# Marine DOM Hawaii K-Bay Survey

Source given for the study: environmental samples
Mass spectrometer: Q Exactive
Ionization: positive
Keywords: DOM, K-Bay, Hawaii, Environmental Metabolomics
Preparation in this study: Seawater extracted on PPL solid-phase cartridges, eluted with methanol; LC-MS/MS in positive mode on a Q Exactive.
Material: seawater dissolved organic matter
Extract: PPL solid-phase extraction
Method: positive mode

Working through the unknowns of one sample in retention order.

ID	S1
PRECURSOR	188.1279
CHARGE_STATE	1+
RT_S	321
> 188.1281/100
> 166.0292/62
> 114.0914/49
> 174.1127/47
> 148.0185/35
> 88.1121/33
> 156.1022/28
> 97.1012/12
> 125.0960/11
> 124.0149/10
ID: Likely formula C9H17NO3 ([M+H]+, ion C9H18NO3+). (p = 0.98).
Peak assignments: 88.1121 = C5H14N+; 97.1012 = C7H13+ loss of C2H5NO3; 114.0914 = C6H12NO+ loss of C3H6O2; 125.0960 = C8H13O+ loss of CH5NO2; 156.1022 = C8H14NO2+ loss of CH4O; 174.1127 = C8H16NO3+ loss of CH2; 188.1281 = C9H18NO3+ precursor

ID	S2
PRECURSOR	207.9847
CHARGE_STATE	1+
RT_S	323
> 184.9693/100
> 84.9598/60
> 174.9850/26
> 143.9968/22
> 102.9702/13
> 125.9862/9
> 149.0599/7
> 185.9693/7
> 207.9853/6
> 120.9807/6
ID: Reads as inorganic or metal-containing ion. (p = 0.80)

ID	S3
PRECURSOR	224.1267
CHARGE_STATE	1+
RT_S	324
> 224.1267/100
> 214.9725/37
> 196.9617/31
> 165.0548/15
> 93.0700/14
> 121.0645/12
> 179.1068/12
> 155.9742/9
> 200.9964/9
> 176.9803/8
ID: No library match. No confident formula. Mass differences fit CH3NO to 179.1068. Low-mass fragments fit 93.0700 C7H9+.

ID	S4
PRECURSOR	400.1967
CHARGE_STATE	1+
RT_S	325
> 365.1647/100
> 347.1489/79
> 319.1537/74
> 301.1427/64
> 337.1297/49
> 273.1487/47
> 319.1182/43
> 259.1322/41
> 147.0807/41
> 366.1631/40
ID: Tentative composition C19H30NO8+. (p = 0.60).
Peak assignments: 147.0807 = C10H11O+; 259.1322 = C16H19O3+; 273.1487 = C17H21O3+; 301.1427 = C18H21O4+ loss of CH9NO4; 319.1182 = C17H19O6+ loss of C2H11NO2; 319.1537 = C18H23O5+ loss of CH7NO3; 337.1297 = C17H21O7+ loss of C2H9NO; 347.1489 = C19H23O6+ loss of 2 H2O + NH3

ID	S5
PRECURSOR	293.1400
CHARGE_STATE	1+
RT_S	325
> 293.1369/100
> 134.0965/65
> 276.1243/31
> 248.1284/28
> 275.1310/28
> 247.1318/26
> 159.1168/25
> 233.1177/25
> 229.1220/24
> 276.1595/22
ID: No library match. No confident formula. Mass differences fit H2O to 275.1310. Low-mass fragments fit 159.1168 C12H15+, 134.0965 C9H12N+.

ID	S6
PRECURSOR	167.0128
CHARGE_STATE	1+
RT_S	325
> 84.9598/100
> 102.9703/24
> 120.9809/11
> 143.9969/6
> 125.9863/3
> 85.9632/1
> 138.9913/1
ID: Reads as inorganic or metal-containing ion. (p = 0.80)

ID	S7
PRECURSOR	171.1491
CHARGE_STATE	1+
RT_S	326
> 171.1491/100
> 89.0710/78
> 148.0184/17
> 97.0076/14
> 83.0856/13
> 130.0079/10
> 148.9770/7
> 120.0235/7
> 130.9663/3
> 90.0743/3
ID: Likely formula C9H18N2O ([M+H]+, ion C9H19N2O+). A better scan would help confirm this. (p = 0.88).
Peak assignments: 83.0856 = C6H11+ loss of C3H8N2O; 89.0710 = C3H9N2O+ loss of C6H10; 171.1491 = C9H19N2O+ precursor
Ranked candidates for C9H18N2O [M+H]+: 16% 2-amino-N-cyclohexylpropanamide, CC(N)C(=O)NC1CCCCC1; 6% 1-Cyclohexyl-3-ethylurea, CCNC(=O)NC1CCCCC1; 78% something else

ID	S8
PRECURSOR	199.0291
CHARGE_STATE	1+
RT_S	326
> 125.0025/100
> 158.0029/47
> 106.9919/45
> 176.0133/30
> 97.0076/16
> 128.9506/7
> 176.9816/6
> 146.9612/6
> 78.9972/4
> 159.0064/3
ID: Reads as inorganic or metal-containing ion. A better scan would help confirm this. (p = 0.78)

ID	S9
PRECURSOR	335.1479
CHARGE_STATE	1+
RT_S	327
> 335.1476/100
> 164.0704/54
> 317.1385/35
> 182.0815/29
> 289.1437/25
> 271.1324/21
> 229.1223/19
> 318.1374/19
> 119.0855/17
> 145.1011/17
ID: Composition C18H23O6+; not identified further. (p = 0.96).
Peak assignments: 119.0855 = C9H11+; 145.1011 = C11H13+; 229.1223 = C15H17O2+; 271.1324 = C17H19O3+ loss of CH2O2 + H2O; 289.1437 = C17H21O4+ loss of CH2O2; 317.1385 = C18H21O5+ loss of H2O; 335.1476 = C18H23O6+ precursor

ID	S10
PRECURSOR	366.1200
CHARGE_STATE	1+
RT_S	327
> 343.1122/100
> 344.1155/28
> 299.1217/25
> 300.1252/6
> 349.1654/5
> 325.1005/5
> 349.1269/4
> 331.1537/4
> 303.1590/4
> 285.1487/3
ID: Reads as metal adduct ion. (p = 0.52)

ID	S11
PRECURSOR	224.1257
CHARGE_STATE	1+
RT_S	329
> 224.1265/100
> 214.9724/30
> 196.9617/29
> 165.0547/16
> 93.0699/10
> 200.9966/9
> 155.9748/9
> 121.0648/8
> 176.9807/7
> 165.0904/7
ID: Composition C10H19NNaO3+; not identified further. Another ion of the same compound would help confirm this.

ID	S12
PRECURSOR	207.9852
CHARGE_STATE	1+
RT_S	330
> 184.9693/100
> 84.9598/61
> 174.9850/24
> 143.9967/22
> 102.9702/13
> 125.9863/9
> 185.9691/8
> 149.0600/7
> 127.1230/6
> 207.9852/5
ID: Reads as inorganic or metal-containing ion. (p = 0.80)

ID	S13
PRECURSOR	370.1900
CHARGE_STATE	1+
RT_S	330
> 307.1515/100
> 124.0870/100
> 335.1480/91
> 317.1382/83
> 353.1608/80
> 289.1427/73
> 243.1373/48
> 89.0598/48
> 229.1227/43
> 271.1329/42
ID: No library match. No confident formula. Low-mass fragments fit 124.0870 C6H10N3+, 89.0598 C4H9O2+. Commonly read as 89.0598 (polyethylene glycol unit), though other structures fit.

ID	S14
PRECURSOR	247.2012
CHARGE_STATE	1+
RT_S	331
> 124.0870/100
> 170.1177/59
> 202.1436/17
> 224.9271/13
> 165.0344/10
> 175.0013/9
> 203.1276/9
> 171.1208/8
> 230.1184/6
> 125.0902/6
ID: Tentative composition C12H27N2O3+.

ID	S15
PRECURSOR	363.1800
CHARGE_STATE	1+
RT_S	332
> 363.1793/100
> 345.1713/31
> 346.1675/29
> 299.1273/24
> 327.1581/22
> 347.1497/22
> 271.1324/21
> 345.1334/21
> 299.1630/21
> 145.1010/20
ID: Likely formula C20H26O6 ([M+H]+, ion C20H27O6+). (p = 0.84).
Peak assignments: 145.1010 = C11H13+; 271.1324 = C17H19O3+ loss of C3H8O3; 299.1273 = C18H19O4+ loss of C2H8O2; 299.1630 = C19H23O3+ loss of CH2O2 + H2O; 327.1581 = C20H23O4+ loss of 2 H2O; 345.1713 = C20H25O5+ loss of H2O; 347.1497 = C19H23O6+ loss of CH4; 363.1793 = C20H27O6+ precursor

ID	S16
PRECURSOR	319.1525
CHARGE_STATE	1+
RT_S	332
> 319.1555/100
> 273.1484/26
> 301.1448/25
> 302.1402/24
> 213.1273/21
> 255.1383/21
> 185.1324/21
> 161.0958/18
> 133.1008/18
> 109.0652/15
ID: Likely formula C18H22O5 ([M+H]+, ion C18H23O5+). A better scan would help confirm this. (p = 0.72).
Peak assignments: 109.0652 = C7H9O+; 133.1008 = C10H13+; 161.0958 = C11H13O+; 185.1324 = C14H17+; 213.1273 = C15H17O+; 255.1383 = C17H19O2+ loss of CH2O2 + H2O; 273.1484 = C17H21O3+ loss of CH2O2; 301.1448 = C18H21O4+ loss of H2O; 319.1555 = C18H23O5+ precursor

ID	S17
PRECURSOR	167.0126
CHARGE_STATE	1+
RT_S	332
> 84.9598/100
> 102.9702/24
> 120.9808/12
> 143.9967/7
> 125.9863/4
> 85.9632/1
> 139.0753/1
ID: Reads as inorganic or metal-containing ion. (p = 0.80)

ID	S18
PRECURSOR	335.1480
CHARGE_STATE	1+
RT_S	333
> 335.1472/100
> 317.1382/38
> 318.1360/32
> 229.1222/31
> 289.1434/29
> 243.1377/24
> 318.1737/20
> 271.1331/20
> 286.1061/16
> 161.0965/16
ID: Likely formula C18H22O6 ([M+H]+, ion C18H23O6+). (p = 0.81).
Peak assignments: 161.0965 = C11H13O+; 229.1222 = C15H17O2+; 243.1377 = C16H19O2+ loss of C2H4O4; 271.1331 = C17H19O3+ loss of CH2O2 + H2O; 289.1434 = C17H21O4+ loss of CH2O2; 317.1382 = C18H21O5+ loss of H2O; 335.1472 = C18H23O6+ precursor

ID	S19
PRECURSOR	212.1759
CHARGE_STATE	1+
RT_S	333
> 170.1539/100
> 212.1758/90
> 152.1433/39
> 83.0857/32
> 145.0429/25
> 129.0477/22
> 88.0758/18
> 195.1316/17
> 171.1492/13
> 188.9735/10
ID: Likely formula C11H21N3O ([M+H]+, ion C11H22N3O+). A better scan would help confirm this. (p = 0.76).
Peak assignments: 83.0857 = C6H11+; 88.0758 = C4H10NO+; 152.1433 = C10H18N+ loss of CH4N2O; 170.1539 = C10H20NO+ loss of CH2N2; 171.1492 = C9H19N2O+ loss of C2H3N; 212.1758 = C11H22N3O+ precursor

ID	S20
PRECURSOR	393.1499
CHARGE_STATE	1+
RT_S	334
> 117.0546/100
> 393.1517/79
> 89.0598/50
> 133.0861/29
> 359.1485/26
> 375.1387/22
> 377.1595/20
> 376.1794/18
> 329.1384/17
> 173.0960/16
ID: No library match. No confident formula. Low-mass fragments fit 133.0861 C6H13O3+, 117.0546 C5H9O3+, 89.0598 C4H9O2+. Commonly read as 133.0861 (polyethylene glycol unit), 89.0598 (polyethylene glycol unit), though other structures fit.

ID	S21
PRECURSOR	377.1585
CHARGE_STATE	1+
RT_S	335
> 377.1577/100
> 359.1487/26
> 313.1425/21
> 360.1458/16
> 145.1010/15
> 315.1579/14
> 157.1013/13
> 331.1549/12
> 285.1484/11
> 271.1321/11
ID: Likely formula C20H24O7 ([M+H]+, ion C20H25O7+). (p = 0.72).
Peak assignments: 145.1010 = C11H13+; 157.1013 = C12H13+; 271.1321 = C17H19O3+; 285.1484 = C18H21O3+ loss of C2H4O4; 313.1425 = C19H21O4+ loss of CH2O2 + H2O; 315.1579 = C19H23O4+ loss of CH2O3; 331.1549 = C19H23O5+ loss of CH2O2; 359.1487 = C20H23O6+ loss of H2O; 377.1577 = C20H25O7+ precursor
Ranked candidates for C20H24O7 [M+H]+: 7% CC1CC23OC(=O)C4C5(O)OC(C)(CC5C)C(=O)C5=CC2C(O)C1(C)OC543; 6% Ailanthone, C=C1C(O)C2(O)OCC34C(CC5C(C)=CC(=O)C(O)C5(C)C23)OC(=O)CC14; 87% something else

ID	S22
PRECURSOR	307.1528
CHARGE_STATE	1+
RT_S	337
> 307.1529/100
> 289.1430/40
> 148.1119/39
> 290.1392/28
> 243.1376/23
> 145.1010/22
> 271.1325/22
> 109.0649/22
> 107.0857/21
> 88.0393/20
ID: [M+H]+ of C17H22O5; best candidate, uncertain: Tenulin, CC1CC2OC(=O)C3(C)C2C(OC3(C)O)C2(C)C(=O)C=CC12. (p = 0.65).
Peak assignments: 107.0857 = C8H11+; 109.0649 = C7H9O+; 145.1010 = C11H13+; 243.1376 = C16H19O2+ loss of CH2O2 + H2O; 271.1325 = C17H19O3+ loss of 2 H2O; 289.1430 = C17H21O4+ loss of H2O; 307.1529 = C17H23O5+ precursor
Ranked candidates for C17H22O5 [M+H]+: 65% Tenulin, CC1CC2OC(=O)C3(C)C2C(OC3(C)O)C2(C)C(=O)C=CC12; 35% something else

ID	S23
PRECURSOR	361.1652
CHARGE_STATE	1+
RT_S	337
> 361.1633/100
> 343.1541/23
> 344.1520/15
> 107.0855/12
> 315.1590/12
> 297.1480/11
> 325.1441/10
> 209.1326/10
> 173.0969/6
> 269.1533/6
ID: Tentative composition C20H25O6+. (p = 0.60).
Peak assignments: 107.0855 = C8H11+; 173.0969 = C12H13O+; 209.1326 = C16H17+; 269.1533 = C18H21O2+ loss of C2H4O4; 297.1480 = C19H21O3+ loss of CH2O2 + H2O; 315.1590 = C19H23O4+ loss of CH2O2; 325.1441 = C20H21O4+ loss of 2 H2O; 343.1541 = C20H23O5+ loss of H2O; 361.1633 = C20H25O6+ precursor

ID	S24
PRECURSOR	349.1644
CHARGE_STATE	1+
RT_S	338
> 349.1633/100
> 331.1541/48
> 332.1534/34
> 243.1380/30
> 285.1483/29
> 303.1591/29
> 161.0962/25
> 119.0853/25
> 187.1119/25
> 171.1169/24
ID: Likely formula C19H24O6 ([M+H]+, ion C19H25O6+). (p = 0.87).
Peak assignments: 119.0853 = C9H11+; 161.0962 = C11H13O+; 171.1169 = C13H15+; 187.1119 = C13H15O+; 243.1380 = C16H19O2+; 285.1483 = C18H21O3+ loss of CH2O2 + H2O; 303.1591 = C18H23O4+ loss of CH2O2; 331.1541 = C19H23O5+ loss of H2O; 349.1633 = C19H25O6+ precursor

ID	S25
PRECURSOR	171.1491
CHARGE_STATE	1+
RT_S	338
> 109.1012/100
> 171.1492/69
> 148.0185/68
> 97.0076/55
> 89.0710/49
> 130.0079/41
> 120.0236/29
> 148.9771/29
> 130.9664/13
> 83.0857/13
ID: Composition C9H19N2O+; not identified further. A better scan would help confirm this. Much of the strong signal is not assigned to this ion.

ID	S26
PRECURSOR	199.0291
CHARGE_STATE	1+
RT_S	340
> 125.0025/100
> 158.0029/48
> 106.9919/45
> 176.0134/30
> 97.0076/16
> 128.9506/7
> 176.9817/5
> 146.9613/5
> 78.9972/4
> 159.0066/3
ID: Reads as inorganic or metal-containing ion. A better scan would help confirm this. (p = 0.78)

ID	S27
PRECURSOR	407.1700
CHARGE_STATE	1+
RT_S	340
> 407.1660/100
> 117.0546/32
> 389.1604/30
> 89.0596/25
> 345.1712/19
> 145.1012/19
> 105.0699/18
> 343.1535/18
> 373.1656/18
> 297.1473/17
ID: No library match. Formula candidates: C21H27O8+ (score 0.85, explains 77%). The first would be C21H26O8 as [M+H]+. If C21H27O8+: fragment formulas: 389.1604 C21H25O7+, 345.1712 C20H25O5+, 343.1535 C20H23O5+, 297.1473 C19H21O3+, 145.1012 C11H13+, 117.0546 C5H9O3+, 105.0699 C8H9+, 89.0596 C4H9O2+. Mass differences fit H2O to 389.1604, CH2O2 + H2O to 343.1535.

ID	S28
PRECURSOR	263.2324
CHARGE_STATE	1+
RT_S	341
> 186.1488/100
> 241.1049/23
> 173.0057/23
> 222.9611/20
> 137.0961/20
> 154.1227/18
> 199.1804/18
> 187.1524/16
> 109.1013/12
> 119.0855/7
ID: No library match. No confident formula.

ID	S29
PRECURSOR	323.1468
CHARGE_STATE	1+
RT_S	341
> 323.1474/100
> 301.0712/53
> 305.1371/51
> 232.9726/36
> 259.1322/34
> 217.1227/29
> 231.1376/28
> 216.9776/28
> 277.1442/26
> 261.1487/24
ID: Likely formula C17H22O6 ([M+H]+, ion C17H23O6+). A better scan would help confirm this. (p = 0.78).
Peak assignments: 217.1227 = C14H17O2+; 231.1376 = C15H19O2+ loss of C2H4O4; 259.1322 = C16H19O3+ loss of CH2O2 + H2O; 261.1487 = C16H21O3+ loss of CH2O3; 277.1442 = C16H21O4+ loss of CH2O2; 305.1371 = C17H21O5+ loss of H2O; 323.1474 = C17H23O6+ precursor

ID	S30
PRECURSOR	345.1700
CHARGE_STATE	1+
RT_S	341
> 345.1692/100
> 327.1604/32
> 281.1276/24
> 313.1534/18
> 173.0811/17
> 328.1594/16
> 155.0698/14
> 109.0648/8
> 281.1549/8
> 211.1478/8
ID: Tentative composition C20H25O5+. (p = 0.90).
Peak assignments: 109.0648 = C7H9O+; 155.0698 = C8H11O3+; 173.0811 = C8H13O4+; 211.1478 = C16H19+; 281.1549 = C19H21O2+ loss of CH2O2 + H2O; 327.1604 = C20H23O4+ loss of H2O; 345.1692 = C20H25O5+ precursor
